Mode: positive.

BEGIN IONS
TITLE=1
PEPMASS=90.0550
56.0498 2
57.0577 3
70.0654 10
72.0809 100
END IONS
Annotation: Ion formula C3H8NO2+; adduct and structure open. Some main peaks are unassigned, so the spectrum may be mixed. The spectrum may be mixed. Eluted at 20.9 min. CE 53.

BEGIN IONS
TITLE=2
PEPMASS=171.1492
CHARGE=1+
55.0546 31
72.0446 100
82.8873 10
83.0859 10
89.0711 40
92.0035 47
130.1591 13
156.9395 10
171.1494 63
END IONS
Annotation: Tentatively 3-Cyclohexyl-1,1-dimethylurea, CN(C)C(=O)NC1CCCCC1 (C9H18N2O, [M+H]+). Eluted at 20.9 min. CE 53.
Assigned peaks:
  171.1494 = C9H19N2O+ precursor
  89.0711 = C3H9N2O+ (loss of C6H10)
  83.0859 = C6H11+ (loss of C3H8N2O)
  72.0446 = C3H6NO+ (loss of C6H13N)
  55.0546 = C4H7+
Chance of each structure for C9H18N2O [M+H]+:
  0.57 3-Cyclohexyl-1,1-dimethylurea, CN(C)C(=O)NC1CCCCC1
  0.10 N,N,4,4,6-pentamethyl-5,6-dihydro-1,3-oxazin-2-amine, CC1CC(C)(C)N=C(N(C)C)O1
  0.33 other

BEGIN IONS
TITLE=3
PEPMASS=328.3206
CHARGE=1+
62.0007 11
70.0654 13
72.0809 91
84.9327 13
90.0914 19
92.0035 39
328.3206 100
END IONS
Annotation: Ion C20H42NO2+, likely [M+H]+ of C20H41NO2; structure open. Eluted at 20.9 min. CE 53.
Assigned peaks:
  328.3206 = C20H42NO2+ precursor
  90.0914 = C4H12NO+
  72.0809 = C4H10N+
  70.0654 = C4H8N+
Chance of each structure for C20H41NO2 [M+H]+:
  0.12 1-(dimethylamino)ethyl hexadecanoate, CCCCCCCCCCCCCCCC(=O)OC(C)N(C)C
  0.07 2-(dimethylamino)ethyl hexadecanoate, CCCCCCCCCCCCCCCC(=O)OCCN(C)C
  0.81 other

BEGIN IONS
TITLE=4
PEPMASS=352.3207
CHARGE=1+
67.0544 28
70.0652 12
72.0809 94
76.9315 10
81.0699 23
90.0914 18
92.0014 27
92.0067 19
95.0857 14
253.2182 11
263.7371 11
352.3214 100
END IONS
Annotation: [M+H]+ of C22H41NO2; a weak lead is 2-(dimethylamino)ethyl (9Z,12Z)-octadeca-9,12-dienoate, CCCCCC=CCC=CCCCCCCCC(=O)OCCN(C)C or something close to it. Class: Fatty Acyls. Eluted at 20.9 min. CE 53.
Assigned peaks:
  352.3214 = C22H42NO2+ precursor
  95.0857 = C7H11+
  90.0914 = C4H12NO+
  81.0699 = C6H9+
  72.0809 = C4H10N+
  70.0652 = C4H8N+
  67.0544 = C5H7+
Chance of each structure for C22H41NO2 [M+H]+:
  0.52 2-(dimethylamino)ethyl (9Z,12Z)-octadeca-9,12-dienoate, CCCCCC=CCC=CCCCCCCCC(=O)OCCN(C)C
  0.05 N-(1-hydroxybutan-2-yl)octadeca-9,12-dienamide, CCCCCC=CCC=CCCCCCCCC(=O)NC(CC)CO
  0.43 other

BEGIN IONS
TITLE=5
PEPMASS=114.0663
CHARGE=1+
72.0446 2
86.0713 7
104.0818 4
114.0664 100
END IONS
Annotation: [M+H]+ of C4H7N3O, probably Creatinine, CN1CC(=O)NC1=N. Eluted at 21.0 min. CE 53.
Assigned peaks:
  114.0664 = C4H8N3O+ precursor
  86.0713 = C3H8N3+ (loss of CO)
  72.0446 = C3H6NO+ (loss of CH2N2)
Chance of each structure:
  0.71 Creatinine, CN1CC(=O)NC1=N as [M+H]+
  0.05 Creatine, CN(CC(=O)O)C(=N)N as [M+H-H2O]+
  0.24 other

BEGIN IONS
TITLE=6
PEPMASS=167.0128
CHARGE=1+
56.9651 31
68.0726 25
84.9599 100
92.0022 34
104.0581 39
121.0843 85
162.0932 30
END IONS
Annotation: Likely inorganic or metal-containing ion. A better scan would help confirm this. Eluted at 21.0 min. CE 53.

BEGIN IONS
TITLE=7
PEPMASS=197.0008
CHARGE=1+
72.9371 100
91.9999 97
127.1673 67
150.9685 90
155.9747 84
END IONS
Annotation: Likely inorganic or metal-containing ion. Eluted at 21.0 min. CE 53.

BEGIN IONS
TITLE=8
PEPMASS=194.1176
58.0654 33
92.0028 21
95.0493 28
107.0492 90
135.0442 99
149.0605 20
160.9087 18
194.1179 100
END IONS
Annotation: Neutral losses: C3H9N to 135.0442. Small ions: 107.0492 C7H7O+, 95.0493 C6H7O+, 58.0654 C3H8N+. The spectrum may be mixed. Eluted at 21.0 min. CE 53.

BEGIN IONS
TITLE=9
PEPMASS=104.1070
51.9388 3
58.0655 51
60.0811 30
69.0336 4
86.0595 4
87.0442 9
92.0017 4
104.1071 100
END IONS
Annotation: [M]+ of C5H14NO; a weak lead is Choline, C[N+](C)(C)CCO or something close to it. Class: Organonitrogen compounds. Eluted at 21.0 min. CE 53.
Assigned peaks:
  104.1071 = C5H14NO+ precursor
  60.0811 = C3H10N+ (loss of C2H4O)
  58.0655 = C3H8N+ (loss of C2H6O)
Chance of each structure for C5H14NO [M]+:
  0.44 Choline, C[N+](C)(C)CCO
  0.56 other

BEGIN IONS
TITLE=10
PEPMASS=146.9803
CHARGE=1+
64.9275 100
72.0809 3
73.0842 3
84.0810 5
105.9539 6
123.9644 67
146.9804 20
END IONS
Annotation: Likely inorganic or metal-containing ion. Eluted at 21.0 min. CE 53.

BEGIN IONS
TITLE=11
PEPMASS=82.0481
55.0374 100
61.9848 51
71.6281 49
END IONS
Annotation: Ion formula C4H5N2+; adduct and structure open. The selected precursor is its M+1 isotope peak. Eluted at 21.0 min. CE 53.

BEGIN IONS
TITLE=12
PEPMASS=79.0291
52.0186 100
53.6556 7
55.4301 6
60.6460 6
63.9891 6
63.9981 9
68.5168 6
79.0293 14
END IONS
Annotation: Ion C4H3N2+, likely [M+H]+ of C4H2N2; structure open. Eluted at 21.0 min. CE 53.
Assigned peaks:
  79.0293 = C4H3N2+ precursor
  52.0186 = C3H2N+ (loss of HCN)
Chance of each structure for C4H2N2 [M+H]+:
  0.12 fumaronitrile, N#CC=CC#N
  0.03 2,6-diazabicyclo[2.2.0]hexa-1(6),2,4-triene, c1nc2ncc1-2
  0.85 other

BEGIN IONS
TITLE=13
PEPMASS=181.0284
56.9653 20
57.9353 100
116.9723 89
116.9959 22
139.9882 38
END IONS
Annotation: Likely inorganic or metal-containing ion. Eluted at 21.0 min. CE 53.

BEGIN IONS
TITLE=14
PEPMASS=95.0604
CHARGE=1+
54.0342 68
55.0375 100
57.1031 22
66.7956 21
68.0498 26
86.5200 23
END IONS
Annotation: Ion formula C5H7N2+; adduct and structure open. Some main peaks are unassigned, so the spectrum may be mixed. Eluted at 21.0 min. CE 53.

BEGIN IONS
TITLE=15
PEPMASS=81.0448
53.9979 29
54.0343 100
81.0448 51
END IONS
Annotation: Ion C4H5N2+, likely [M+H]+ of C4H4N2; structure open. Eluted at 21.1 min. CE 53.
Assigned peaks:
  81.0448 = C4H5N2+ precursor
  54.0343 = C3H4N+ (loss of HCN)
Chance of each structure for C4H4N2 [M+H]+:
  0.29 Pyrimidine, c1cncnc1
  0.07 Pyridazine, c1ccnnc1
  0.07 Pyrazine, c1cnccn1
  0.57 other

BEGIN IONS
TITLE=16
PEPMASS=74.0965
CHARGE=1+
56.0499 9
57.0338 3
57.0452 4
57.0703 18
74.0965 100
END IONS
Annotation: Ion formula C4H12N+; adduct and structure open. Class: Organonitrogen compounds. Eluted at 21.1 min. CE 53.
Assigned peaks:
  74.0965 = C4H12N+ precursor
  57.0703 = C4H9+ (loss of NH3)

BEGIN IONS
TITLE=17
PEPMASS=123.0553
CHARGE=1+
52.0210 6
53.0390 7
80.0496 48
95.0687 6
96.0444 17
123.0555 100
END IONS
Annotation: [M+H]+ of C6H6N2O; a weak lead is Nicotinamide, NC(=O)c1cccnc1 or something close to it. Eluted at 21.1 min. CE 53.
Assigned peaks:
  123.0555 = C6H7N2O+ precursor
  96.0444 = C5H6NO+ (loss of HCN)
  80.0496 = C5H6N+ (loss of HNCO)
  53.0390 = C4H5+ (loss of C2H2N2O)
Chance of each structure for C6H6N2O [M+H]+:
  0.48 Nicotinamide, NC(=O)c1cccnc1
  0.09 Isonicotinamide, NC(=O)c1ccncc1
  0.43 other

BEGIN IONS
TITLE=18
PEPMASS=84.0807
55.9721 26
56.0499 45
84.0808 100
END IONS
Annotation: Ion formula C5H10N+; adduct and structure open. A better scan would help confirm this. The spectrum may be mixed. Eluted at 21.1 min. CE 53.
Assigned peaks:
  84.0808 = C5H10N+ precursor
  56.0499 = C3H6N+ (loss of C2H4)
Chance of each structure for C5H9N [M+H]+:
  0.12 Pentanenitrile, CCCCC#N
  0.05 2-Methylbutyronitrile, CCC(C)C#N
  0.83 other

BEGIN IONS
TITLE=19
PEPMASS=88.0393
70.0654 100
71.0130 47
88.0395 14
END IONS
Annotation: Ion formula C3H6NO2+; adduct and structure open. The spectrum may be mixed. Eluted at 21.1 min. CE 53.

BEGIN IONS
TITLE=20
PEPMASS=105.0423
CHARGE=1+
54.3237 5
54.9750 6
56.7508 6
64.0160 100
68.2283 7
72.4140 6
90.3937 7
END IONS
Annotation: Best ion formula, uncertain: C4H6N2Na+. A better scan would help confirm this. Eluted at 21.2 min. CE 53.
Assigned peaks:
  64.0160 = C2H3NNa+ (loss of C2H3N)

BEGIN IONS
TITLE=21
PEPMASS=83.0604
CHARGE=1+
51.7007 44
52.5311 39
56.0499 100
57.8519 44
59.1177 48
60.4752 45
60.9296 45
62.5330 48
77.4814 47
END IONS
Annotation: Ion formula C4H7N2+; adduct and structure open. A better scan would help confirm this. Some main peaks are unassigned, so the spectrum may be mixed. Eluted at 21.2 min. CE 53.

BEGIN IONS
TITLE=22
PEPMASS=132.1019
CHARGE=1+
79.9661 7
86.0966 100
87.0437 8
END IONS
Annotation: Ion C6H14NO2+, likely [M+H]+ of C6H13NO2; structure open. Class: Carboxylic acids and derivatives. Eluted at 21.2 min. CE 53.
Assigned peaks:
  87.0437 = C4H7O2+ (loss of C2H7N)
  86.0966 = C5H12N+ (loss of CH2O2)
Chance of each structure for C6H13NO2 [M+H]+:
  0.27 Isoleucine, CCC(C)C(N)C(=O)O
  0.04 Leucine, CC(C)CC(N)C(=O)O
  0.69 other

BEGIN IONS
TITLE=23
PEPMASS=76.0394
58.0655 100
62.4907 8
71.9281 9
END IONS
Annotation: Ion formula C2H6NO2+; adduct and structure open. A better scan would help confirm this. Some main peaks are unassigned, so the spectrum may be mixed. Eluted at 21.2 min. CE 53.

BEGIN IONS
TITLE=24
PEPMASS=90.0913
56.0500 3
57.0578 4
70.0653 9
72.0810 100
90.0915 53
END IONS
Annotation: [M+H]+ of C4H11NO, probably Dimethylethanolamine, CN(C)CCO. Class: Organonitrogen compounds. Eluted at 21.2 min. CE 53.
Assigned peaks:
  90.0915 = C4H12NO+ precursor
  72.0810 = C4H10N+ (loss of H2O)
Chance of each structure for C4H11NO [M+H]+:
  0.77 Dimethylethanolamine, CN(C)CCO
  0.23 other

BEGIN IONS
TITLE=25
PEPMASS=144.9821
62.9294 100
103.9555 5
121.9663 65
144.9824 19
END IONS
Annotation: Likely inorganic or metal-containing ion. Eluted at 21.2 min. CE 53.

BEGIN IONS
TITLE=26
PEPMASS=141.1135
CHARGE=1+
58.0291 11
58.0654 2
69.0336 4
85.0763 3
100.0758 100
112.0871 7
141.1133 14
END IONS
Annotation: Ion formula C6H13N4+; adduct and structure open. Eluted at 21.2 min. CE 53.

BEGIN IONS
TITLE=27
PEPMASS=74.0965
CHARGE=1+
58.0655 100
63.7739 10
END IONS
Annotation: Ion formula C4H12N+; adduct and structure open. Class: Organonitrogen compounds. A better scan would help confirm this. Eluted at 21.3 min. CE 53.
Assigned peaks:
  58.0655 = C3H8N+ (loss of CH4)
Chance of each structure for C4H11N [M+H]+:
  0.29 N-Butylamine, CCCCN
  0.11 N-methylpropylamine, CCCNC
  0.11 Sec-Butylamine, CCC(C)N
  0.11 Isobutylamine, CC(C)CN
  0.38 other

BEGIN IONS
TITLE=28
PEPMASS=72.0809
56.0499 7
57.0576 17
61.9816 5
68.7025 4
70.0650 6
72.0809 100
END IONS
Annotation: Ion formula C4H10N+; adduct and structure open. Eluted at 21.3 min. CE 53.
Assigned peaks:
  72.0809 = C4H10N+ precursor
  56.0499 = C3H6N+ (loss of CH4)

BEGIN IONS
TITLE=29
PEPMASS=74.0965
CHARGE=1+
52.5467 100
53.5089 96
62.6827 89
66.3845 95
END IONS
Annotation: Ion formula C4H12N+; adduct and structure open. A better scan would help confirm this. Some main peaks are unassigned, so the spectrum may be mixed. Eluted at 21.3 min. CE 53.

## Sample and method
Instrument: Thermo Q Exactive Orbitrap
Run type: pooled QC
Sample: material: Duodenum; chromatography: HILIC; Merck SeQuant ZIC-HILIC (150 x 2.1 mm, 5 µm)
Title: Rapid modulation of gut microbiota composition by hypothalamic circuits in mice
